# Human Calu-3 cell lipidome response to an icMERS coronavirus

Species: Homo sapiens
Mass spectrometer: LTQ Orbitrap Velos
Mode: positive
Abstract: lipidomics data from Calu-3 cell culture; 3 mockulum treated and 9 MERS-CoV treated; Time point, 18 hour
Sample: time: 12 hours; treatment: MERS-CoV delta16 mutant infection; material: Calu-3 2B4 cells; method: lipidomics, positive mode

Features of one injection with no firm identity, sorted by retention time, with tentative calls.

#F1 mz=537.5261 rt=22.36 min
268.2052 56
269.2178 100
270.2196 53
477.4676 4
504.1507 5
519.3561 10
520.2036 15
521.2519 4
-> Ion formula probably C34H67N2O2+. The selected precursor is its M+2 isotope peak.

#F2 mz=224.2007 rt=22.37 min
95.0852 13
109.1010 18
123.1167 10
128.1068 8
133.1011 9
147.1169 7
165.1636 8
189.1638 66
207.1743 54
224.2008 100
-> A weak lead: FA 14:2 amide, C14H25NO, [M+H]+.

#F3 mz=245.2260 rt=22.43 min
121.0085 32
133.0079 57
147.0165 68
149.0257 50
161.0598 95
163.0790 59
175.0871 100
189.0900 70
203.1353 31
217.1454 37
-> Ion formula probably C18H29+. Possibly formed in the source. Much of the strong signal is not assigned to this ion.
